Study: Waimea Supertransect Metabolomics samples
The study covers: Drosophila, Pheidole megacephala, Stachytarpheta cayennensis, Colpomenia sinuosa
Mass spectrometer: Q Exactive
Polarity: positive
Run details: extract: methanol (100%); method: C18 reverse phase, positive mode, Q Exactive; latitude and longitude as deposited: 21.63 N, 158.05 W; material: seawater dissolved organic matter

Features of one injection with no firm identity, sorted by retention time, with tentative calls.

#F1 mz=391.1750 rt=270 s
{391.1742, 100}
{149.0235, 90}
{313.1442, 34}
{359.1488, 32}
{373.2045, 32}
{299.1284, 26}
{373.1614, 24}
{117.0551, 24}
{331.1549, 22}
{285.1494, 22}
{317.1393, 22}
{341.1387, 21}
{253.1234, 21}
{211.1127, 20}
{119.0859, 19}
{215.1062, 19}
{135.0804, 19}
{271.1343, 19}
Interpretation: Tentatively Salvinorin B, COC(=O)C1CC(O)C(=O)C2C1(C)CCC1C(=O)OC(c3ccoc3)CC12C (C21H26O7, [M+H]+).
Fragment ions: 117.0551: C5H9O3+; 119.0859: C9H11+; 135.0804: C9H11O+; 149.0235: C8H5O3+; 211.1127: C15H15O+ (loss of C6H12O6); 215.1062: C14H15O2+ (loss of C7H12O5); 253.1234: C17H17O2+ (loss of C4H10O5); 271.1343: C17H19O3+ (loss of C4H8O4); 285.1494: C18H21O3+ (loss of C3H6O4); 299.1284: C18H19O4+ (loss of C3H8O3); 313.1442: C19H21O4+ (loss of C2H6O3); 317.1393: C18H21O5+ (loss of C3H6O2); 331.1549: C19H23O5+ (loss of C2H4O2); 341.1387: C20H21O5+ (loss of CH6O2); 359.1488: C20H23O6+ (loss of CH4O); 391.1742: C21H27O7+ (precursor)
Structure candidates for C21H26O7 [M+H]+, most likely first: Salvinorin B, COC(=O)C1CC(O)C(=O)C2C1(C)CCC1C(=O)OC(c3ccoc3)CC12C, p=65%; COC1=CC(O)C2CC3OC(=O)CC4C(C)=C(OC)C(=O)C(C2(C)C1=O)C34C, p=6%; C=C1CC23CC1(O)CCC2C12C=COC(O1)C(C)(C(=O)OC)C2C3C(=O)OC, p=5%; other, p=24%

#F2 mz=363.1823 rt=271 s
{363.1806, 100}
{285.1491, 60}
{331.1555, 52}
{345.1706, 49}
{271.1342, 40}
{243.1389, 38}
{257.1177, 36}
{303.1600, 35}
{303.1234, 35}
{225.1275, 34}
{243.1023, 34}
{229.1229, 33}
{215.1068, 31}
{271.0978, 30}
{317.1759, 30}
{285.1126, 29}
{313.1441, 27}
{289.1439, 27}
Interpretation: Likely formula C20H26O6 ([M+H]+, ion C20H27O6+).
Fragment ions: 215.1068: C14H15O2+ (loss of C6H12O4); 225.1275: C16H17O+ (loss of C4H10O5); 229.1229: C15H17O2+ (loss of C5H10O4); 243.1023: C15H15O3+ (loss of C5H12O3); 243.1389: C16H19O2+ (loss of C4H8O4); 257.1177: C16H17O3+ (loss of C4H10O3); 271.1342: C17H19O3+ (loss of C3H8O3); 285.1126: C17H17O4+ (loss of C3H10O2); 285.1491: C18H21O3+ (loss of C2H6O3); 289.1439: C17H21O4+ (loss of C3H6O2); 303.1234: C17H19O5+ (loss of C3H8O); 303.1600: C18H23O4+ (loss of C2H4O2); 313.1441: C19H21O4+ (loss of CH6O2); 317.1759: C19H25O4+ (loss of CH2O2); 331.1555: C19H23O5+ (loss of CH4O); 345.1706: C20H25O5+ (loss of H2O); 363.1806: C20H27O6+ (precursor)

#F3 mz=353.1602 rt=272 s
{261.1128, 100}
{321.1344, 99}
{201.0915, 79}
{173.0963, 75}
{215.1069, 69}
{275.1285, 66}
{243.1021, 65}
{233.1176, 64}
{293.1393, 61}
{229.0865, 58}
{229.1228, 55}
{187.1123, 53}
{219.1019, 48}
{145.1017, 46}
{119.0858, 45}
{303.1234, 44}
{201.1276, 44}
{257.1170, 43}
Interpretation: Likely formula C18H24O7 ([M+H]+, ion C18H25O7+).
Fragment ions: 119.0858: C9H11+; 145.1017: C11H13+; 173.0963: C12H13O+ (loss of C6H12O6); 187.1123: C13H15O+ (loss of C5H10O6); 201.0915: C13H13O2+ (loss of C5H12O5); 201.1276: C14H17O+ (loss of C4H8O6); 215.1069: C14H15O2+ (loss of C4H10O5); 219.1019: C13H15O3+ (loss of C5H10O4); 229.1228: C15H17O2+ (loss of C3H8O5); 233.1176: C14H17O3+ (loss of C4H8O4); 243.1021: C15H15O3+ (loss of C3H10O4); 257.1170: C16H17O3+ (loss of C2H8O4); 261.1128: C15H17O4+ (loss of C3H8O3); 275.1285: C16H19O4+ (loss of C2H6O3); 293.1393: C16H21O5+ (loss of C2H4O2); 303.1234: C17H19O5+ (loss of CH6O2); 321.1344: C17H21O6+ (loss of CH4O)
